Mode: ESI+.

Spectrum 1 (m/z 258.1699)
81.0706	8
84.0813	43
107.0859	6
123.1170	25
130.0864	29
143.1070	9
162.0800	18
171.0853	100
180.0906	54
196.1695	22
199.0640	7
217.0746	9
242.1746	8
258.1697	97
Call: Best ion formula, uncertain: C13H24NO4+. Observed at 0.9 min.

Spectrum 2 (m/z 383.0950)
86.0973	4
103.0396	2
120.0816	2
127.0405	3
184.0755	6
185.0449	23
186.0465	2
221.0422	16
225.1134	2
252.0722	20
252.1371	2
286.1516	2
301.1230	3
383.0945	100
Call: Losses from the precursor: C6H10O5 to 221.0422. Low-mass fragments fit 103.0396 C4H7O3+. Observed at 0.9 min.

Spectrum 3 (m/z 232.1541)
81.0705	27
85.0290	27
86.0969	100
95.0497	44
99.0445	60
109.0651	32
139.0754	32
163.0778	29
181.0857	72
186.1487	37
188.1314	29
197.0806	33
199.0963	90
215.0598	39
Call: Best ion formula, uncertain: C11H22NO4+. Some main peaks are unassigned, so the spectrum may be mixed. Observed at 0.8 min.

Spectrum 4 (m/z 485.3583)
84.0821	8
102.0917	100	C5H12NO+
103.0960	7
123.1185	9
184.1695	37	C11H22NO+ (*C1CC(C)(C)N(CCO)C(C)(C)C1)
302.1966	18	C15H28NO5+ (*OC(=O)CCC(=O)OC1CC(C)(C)N(CCO)C(C)(C)C1)
485.3588	99	C26H49N2O6+ precursor
Call: [M+H]+ of C26H48N2O6, probably CC1(C)CC(OC(=O)CCC(=O)OC2CC(C)(C)N(CCO)C(C)(C)C2)CC(C)(C)N1CCO. Class: Piperidines. Confidence 0.71. Observed at 0.9 min.
Ranked candidates for C26H48N2O6 [M+H]+: 0.71 CC1(C)CC(OC(=O)CCC(=O)OC2CC(C)(C)N(CCO)C(C)(C)C2)CC(C)(C)N1CCO | 0.04 CCON1C(C)(C)CC(OC(=O)CCC(=O)OC2CC(C)(C)N(OCC)C(C)(C)C2)CC1(C)C | 0.25 other

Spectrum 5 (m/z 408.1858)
167.0702	100	C9H11O3+
168.0735	10
193.0860	6	C11H13O3+
211.0963	16	C11H15O4+
229.1106	9
303.0861	5
Call: Tentatively COc1cc(CC(O)CO)cc(OC)c1OC1OC(CO)C(O)C(O)C1O or a related isomer (C17H26O10, [M+NH4]+). Confidence 0.53. Observed at 0.9 min.
Ranked candidates for C17H26O10 [M+NH4]+: 0.53 COc1cc(CC(O)CO)cc(OC)c1OC1OC(CO)C(O)C(O)C1O | 0.10 Todatriol glucoside, COc1cc(CC(O)COC2OC(CO)C(O)C(O)C2O)cc(O)c1OC | 0.06 COc1cc(CC(O)COC2OC(CO)C(O)C(O)C2O)cc(OC)c1O | 0.31 other

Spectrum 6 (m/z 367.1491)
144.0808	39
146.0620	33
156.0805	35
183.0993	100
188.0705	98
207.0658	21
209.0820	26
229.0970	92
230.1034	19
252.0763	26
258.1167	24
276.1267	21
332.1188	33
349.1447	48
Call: Likely formula C17H22N2O7 ([M+H]+, ion C17H23N2O7+). Observed at 0.9 min.

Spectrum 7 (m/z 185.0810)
81.0705	59	C6H9+
95.0859	36	C7H11+ (C2H2O4 lost)
97.0652	58	C6H9O+ (C3H4O3 lost)
98.0605	67
109.0651	84	C7H9O+ (C2H4O3 lost)
113.0964	38	C7H13O+ (C2O3 lost)
121.0649	53	C8H9O+ (CH2O2 + H2O lost)
123.0806	37
125.0598	100	C7H9O2+ (C2H4O2 lost)
127.0754	37	C7H11O2+ (C2H2O2 lost)
139.0754	44	C8H11O2+ (CH2O2 lost)
141.0909	79	C8H13O2+ (CO2 lost)
149.0597	41	C9H9O2+ (2 H2O lost)
166.0861	45
Call: Likely formula C9H12O4 ([M+H]+, ion C9H13O4+). Confidence 0.79. Observed at 0.8 min.

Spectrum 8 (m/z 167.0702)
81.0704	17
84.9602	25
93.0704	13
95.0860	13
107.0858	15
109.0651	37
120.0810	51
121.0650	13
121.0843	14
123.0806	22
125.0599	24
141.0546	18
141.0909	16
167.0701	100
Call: Losses from the precursor: C2H2O to 125.0599, CH2O2 to 121.0650, C2H2O3 to 93.0704, C3H2O3 to 81.0704. Low-mass fragments fit 141.0546 C7H9O3+, 125.0599 C7H9O2+, 121.0650 C8H9O+, 109.0651 C7H9O+, 107.0858 C8H11+, 95.0860 C7H11+, 93.0704 C7H9+, 81.0704 C6H9+. Observed at 0.9 min.

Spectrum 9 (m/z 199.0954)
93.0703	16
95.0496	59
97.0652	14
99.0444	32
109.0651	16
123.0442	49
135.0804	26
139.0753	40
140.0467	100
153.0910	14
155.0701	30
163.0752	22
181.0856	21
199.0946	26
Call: Losses from the precursor: H2O to 181.0856, 2 H2O to 163.0752, C2H4O2 to 139.0753. Low-mass fragments fit 155.0701 C8H11O3+, 123.0442 C7H7O2+, 109.0651 C7H9O+, 99.0444 C5H7O2+, 97.0652 C6H9O+, 95.0496 C6H7O+, 93.0703 C7H9+. Observed at 0.8 min.

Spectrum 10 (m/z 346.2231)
81.0704	6	C6H9+
85.0290	5	C4H5O2+
86.0969	4	C5H12N+
102.0917	100	C5H12NO+
103.0950	7
123.1170	21	C9H15+
128.1071	4	C7H14NO+
144.0654	6	C6H10NO3+
145.0495	7	C6H9O4+
151.0753	40	C9H11O2+
189.0871	6
217.0821	5
223.0444	13
346.2222	62	C17H32NO6+ precursor
Call: Likely formula C17H31NO6 ([M+H]+, ion C17H32NO6+). A better scan would help confirm this. Confidence 0.82. Observed at 1.0 min.
Ranked candidates for C17H31NO6 [M+H]+: 0.13 CC1(C)CC(O)CC(C)(C)N1CCOC(=O)CCC(=O)OCCO (in silico) | 0.04 COC(=O)CC(OCCN1C(C)(C)CC(O)CC1(C)C)C(=O)OC | 0.83 other

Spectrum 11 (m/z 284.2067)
89.0603	52	C4H9O2+
121.0398	15
133.0860	49
134.0903	4
151.0980	5
152.0569	14
177.1142	6
195.1247	5
235.1100	5
239.1260	5
239.1487	100	C10H23O6+ (C2H7N lost)
240.1519	13
245.0139	4
267.1361	16
Call: Likely formula C12H26O6 ([M+NH4]+, ion C12H30NO6+). Class: Organooxygen compounds. A better scan would help confirm this. Confidence 0.86. Observed at 0.8 min.
Ranked candidates for C12H26O6 [M+NH4]+: 0.49 3,6,9,12,15-Pentaoxaheptadecan-1-ol, CCOCCOCCOCCOCCOCCO | 0.51 other

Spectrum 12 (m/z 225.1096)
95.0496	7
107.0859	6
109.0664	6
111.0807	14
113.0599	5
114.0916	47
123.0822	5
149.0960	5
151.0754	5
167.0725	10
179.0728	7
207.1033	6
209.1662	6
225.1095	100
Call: Best ion formula, uncertain: C10H18NaO4+. A better scan would help confirm this. Observed at 1.0 min.

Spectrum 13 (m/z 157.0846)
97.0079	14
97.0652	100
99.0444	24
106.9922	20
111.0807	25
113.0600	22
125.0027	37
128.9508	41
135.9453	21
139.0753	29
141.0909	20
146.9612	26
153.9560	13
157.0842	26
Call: Losses from the precursor: H2O to 139.0753. Low-mass fragments fit 141.0909 C8H13O2+, 113.0600 C6H9O2+, 111.0807 C7H11O+, 99.0444 C5H7O2+, 97.0652 C6H9O+. Observed at 0.8 min.

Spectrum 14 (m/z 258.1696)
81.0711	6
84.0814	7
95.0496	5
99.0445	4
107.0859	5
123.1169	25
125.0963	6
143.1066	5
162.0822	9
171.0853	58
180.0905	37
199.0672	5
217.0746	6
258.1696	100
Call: Best ion formula, uncertain: C13H24NO4+. A better scan would help confirm this. Observed at 1.0 min.

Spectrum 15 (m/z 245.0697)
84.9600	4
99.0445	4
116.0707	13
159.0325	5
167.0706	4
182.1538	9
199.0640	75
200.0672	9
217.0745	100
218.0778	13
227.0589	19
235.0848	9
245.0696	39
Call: Likely metal adduct ion. A better scan would help confirm this. Confidence 0.83. Observed at 0.9 min.

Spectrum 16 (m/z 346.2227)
81.0704	5	C6H9+
85.0291	4	C4H5O2+
86.0969	5	C5H12N+
102.0917	100	C5H12NO+
103.0951	6
123.1170	18	C9H15+
128.1073	4	C7H14NO+
144.0654	4	C6H10NO3+
145.0496	7	C6H9O4+
151.0753	34	C9H11O2+
189.0871	5
223.0449	6
346.2221	60	C17H32NO6+ precursor
Call: Likely formula C17H31NO6 ([M+H]+, ion C17H32NO6+). A better scan would help confirm this. Confidence 0.91. Observed at 0.9 min.
Ranked candidates for C17H31NO6 [M+H]+: 0.15 CC1(C)CC(O)CC(C)(C)N1CCOC(=O)CCC(=O)OCCO (in silico) | 0.04 COC(=O)CC(OCCN1C(C)(C)CC(O)CC1(C)C)C(=O)OC | 0.81 other

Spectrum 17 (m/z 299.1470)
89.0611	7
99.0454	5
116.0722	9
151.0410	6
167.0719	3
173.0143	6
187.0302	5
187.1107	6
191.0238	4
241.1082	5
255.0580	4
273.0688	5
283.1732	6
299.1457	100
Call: Unassigned. Observed at 0.8 min.

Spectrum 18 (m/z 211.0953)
107.0494	9	C7H7O+
125.0598	38	C7H9O2+ (C4H6O2 lost)
135.0440	12	C8H7O2+ (C3H8O2 lost)
149.0597	26	C9H9O2+ (C2H6O2 lost)
151.0389	39	C8H7O3+ (C3H8O lost)
153.0546	11	C8H9O3+ (C3H6O lost)
165.0545	25	C9H9O3+ (C2H6O lost)
167.0702	100	C9H11O3+ (C2H4O lost)
168.0737	9
177.0544	13	C10H9O3+ (CH6O lost)
181.0856	9	C10H13O3+ (CH2O lost)
189.0433	9
195.0650	12	C10H11O4+ (CH4 lost)
211.0940	29
Call: Best ion formula, uncertain: C11H15O4+. A better scan would help confirm this. Confidence 0.61. Observed at 0.9 min.

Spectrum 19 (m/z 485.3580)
84.0822	7
85.0296	4
102.0917	94	C5H12NO+
103.0963	6
123.1187	8
128.1089	6
184.1694	33	C11H22NO+ (*C1CC(C)(C)N(CCO)C(C)(C)C1)
202.1105	6
302.1957	14	C15H28NO5+ (*OC(=O)CCC(=O)OC1CC(C)(C)N(CCO)C(C)(C)C1)
485.3584	100	C26H49N2O6+ precursor
Call: [M+H]+ of C26H48N2O6, probably CC1(C)CC(OC(=O)CCC(=O)OC2CC(C)(C)N(CCO)C(C)(C)C2)CC(C)(C)N1CCO. Class: Piperidines. Confidence 0.71. Observed at 1.0 min.
Ranked candidates for C26H48N2O6 [M+H]+: 0.71 CC1(C)CC(OC(=O)CCC(=O)OC2CC(C)(C)N(CCO)C(C)(C)C2)CC(C)(C)N1CCO | 0.04 CCON1C(C)(C)CC(OC(=O)CCC(=O)OC2CC(C)(C)N(OCC)C(C)(C)C2)CC1(C)C | 0.25 other

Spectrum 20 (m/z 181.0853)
93.0704	20	C7H9+ (C3H4O3 lost)
95.0496	52	C6H7O+ (C4H6O2 lost)
99.0444	49	C5H7O2+ (C5H6O lost)
113.9639	100
121.0649	21	C8H9O+ (C2H4O2 lost)
123.0442	47	C7H7O2+ (C3H6O lost)
131.9743	45
135.0804	45
136.0755	40
139.0753	20	C8H11O2+ (C2H2O lost)
141.9586	20
159.9690	25
163.0751	42	C10H11O2+ (H2O lost)
181.0851	44	C10H13O3+ precursor
Call: Composition C10H13O3+; not identified further. A better scan would help confirm this. Confidence 0.95. Observed at 0.8 min.

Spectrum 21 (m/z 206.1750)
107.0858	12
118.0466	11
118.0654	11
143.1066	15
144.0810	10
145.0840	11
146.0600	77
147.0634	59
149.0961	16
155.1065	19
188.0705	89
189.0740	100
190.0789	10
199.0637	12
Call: Best ion formula, uncertain: C10H24NO3+. Some main peaks are unassigned, so the spectrum may be mixed. Observed at 1.0 min.

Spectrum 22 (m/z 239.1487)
89.0602	100	C4H9O2+
90.0635	6
99.0445	5	C5H7O2+
133.0860	43
157.0496	6
195.1229	5	C8H19O5+ (C2H4O lost)
199.0639	5
217.0749	4
239.1488	8	C10H23O6+ precursor
Call: Tentatively pentaethylene glycol, OCCOCCOCCOCCOCCO or a related isomer (C10H22O6, [M+H]+). Class: Organooxygen compounds. Confidence 0.58. Observed at 1.0 min.
Ranked candidates for C10H22O6 [M+H]+: 0.48 pentaethylene glycol, OCCOCCOCCOCCOCCO | 0.52 other

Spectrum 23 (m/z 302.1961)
81.0704	6	C6H9+
102.0917	100	C5H12NO+
103.0949	6
123.0443	6	C7H7O2+
123.1170	27	C9H15+
151.0389	15	C8H7O3+
302.1960	71	C15H28NO5+ precursor
Call: [M+H]+ of C15H27NO5; best candidate, uncertain: CC1(C)CC(OC(=O)CCC(=O)O)CC(C)(C)N1CCO. Confidence 0.64. Observed at 0.9 min.
Ranked candidates for C15H27NO5 [M+H]+: 0.64 CC1(C)CC(OC(=O)CCC(=O)O)CC(C)(C)N1CCO | 0.05 CC1(C)CC(O)CC(C)(C)N1CCOC(=O)CCC(=O)O | 0.04 CCON1C(C)(C)CC(OC(=O)CCC(=O)O)CC1(C)C | 0.03 CC(O)N1C(C)(C)CC(OC(=O)CCC(=O)O)CC1(C)C | 0.24 other

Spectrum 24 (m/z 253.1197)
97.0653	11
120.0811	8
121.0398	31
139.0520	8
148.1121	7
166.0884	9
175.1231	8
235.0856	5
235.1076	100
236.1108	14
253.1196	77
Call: Low-mass fragments fit 148.1121 C10H14N+, 120.0811 C8H10N+, 97.0653 C6H9O+. Observed at 0.8 min.

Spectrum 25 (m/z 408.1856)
167.0702	100	C9H11O3+
168.0735	12
193.0858	6	C11H13O3+
211.0963	15	C11H15O4+
229.1070	10	C11H17O5+
Call: Tentatively COc1cc(CC(O)CO)cc(OC)c1OC1OC(CO)C(O)C(O)C1O or a related isomer (C17H26O10, [M+NH4]+). Confidence 0.53. Observed at 0.9 min.
Ranked candidates for C17H26O10 [M+NH4]+: 0.53 COc1cc(CC(O)CO)cc(OC)c1OC1OC(CO)C(O)C(O)C1O | 0.10 Todatriol glucoside, COc1cc(CC(O)COC2OC(CO)C(O)C(O)C2O)cc(O)c1OC | 0.06 COc1cc(CC(O)COC2OC(CO)C(O)C(O)C2O)cc(OC)c1O | 0.31 other

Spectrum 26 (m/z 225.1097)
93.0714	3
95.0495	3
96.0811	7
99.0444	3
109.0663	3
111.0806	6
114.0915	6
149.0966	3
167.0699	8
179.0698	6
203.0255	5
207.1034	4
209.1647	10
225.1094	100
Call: Likely formula C10H18O4 ([M+Na]+, ion C10H18NaO4+). Observed at 0.9 min.

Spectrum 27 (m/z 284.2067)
89.0602	60	C4H9O2+
116.0722	6
133.0860	57
151.0980	5
152.0567	11
171.0851	9
177.1122	10
180.0929	6
199.0670	10
206.0702	8
217.0742	15
239.1487	100	C10H23O6+ (C2H7N lost)
240.1519	15
245.0733	17
Call: Likely formula C12H26O6 ([M+NH4]+, ion C12H30NO6+). A better scan would help confirm this. Confidence 0.79. Observed at 0.9 min.

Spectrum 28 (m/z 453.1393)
85.0298	4
123.0442	52	C7H7O2+
124.0493	5
139.0389	100	C7H7O3+
140.0423	8
147.0440	15	C9H7O2+
151.0408	5
163.0409	4
165.0545	22	C9H9O3+
207.0686	5
291.0859	27	C15H15O6+
292.0938	5
Call: Tentatively Catechin 7-O-glucopyranoside, OCC1OC(Oc2cc(O)c3c(c2)OC(c2ccc(O)c(O)c2)C(O)C3)C(O)C(O)C1O or a related isomer (C21H24O11, [M+H]+). Class: Flavonoids. Confidence 0.50. Observed at 0.9 min.
Ranked candidates for C21H24O11 [M+H]+: 0.50 Catechin 7-O-glucopyranoside, OCC1OC(Oc2cc(O)c3c(c2)OC(c2ccc(O)c(O)c2)C(O)C3)C(O)C(O)C1O | 0.17 Catechin-5-O-glucoside, OCC1OC(Oc2cc(O)cc3c2CC(O)C(c2ccc(O)c(O)c2)O3)C(O)C(O)C1O | 0.07 Catechin 4'-O-glucopyranoside, OCC1OC(Oc2ccc(C3Oc4cc(O)cc(O)c4CC3O)cc2O)C(O)C(O)C1O | 0.05 Catechin 3'-glucoside, OCC1OC(Oc2cc(C3Oc4cc(O)cc(O)c4CC3O)ccc2O)C(O)C(O)C1O | 0.21 other

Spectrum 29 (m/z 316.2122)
85.0654	6	C5H9O+
86.0979	8
99.0446	6	C5H7O2+
102.0919	6	C5H12NO+
114.0917	10	C6H12NO+
115.0405	5
123.1184	5
132.1022	6	C6H14NO2+
159.0670	19	C10H9NO+•
159.0784	8
176.0918	23	C7H14NO4+
216.1229	90	C10H18NO4+
217.1261	13
316.2118	100	C16H30NO5+ precursor
Call: Likely formula C16H29NO5 ([M+H]+, ion C16H30NO5+). A better scan would help confirm this. Confidence 0.92. Observed at 1.0 min.
Ranked candidates for C16H29NO5 [M+H]+: 0.44 COC(=O)CCC(=O)OCCN1C(C)(C)CC(O)CC1(C)C | 0.05 C=C(CC(=O)OC)OOCCN1C(C)(C)CC(O)CC1(C)C | 0.03 COC(=O)CCC(=O)OCCN1C(C)(C)CCC(O)C1(C)C | 0.48 other

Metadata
Listed for the study as a whole: Homo sapiens, environmental samples
Instrument: Orbitrap (Q-Exactive)
Study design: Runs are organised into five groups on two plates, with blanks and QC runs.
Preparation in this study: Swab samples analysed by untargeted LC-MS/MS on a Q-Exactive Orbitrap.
Material: swab
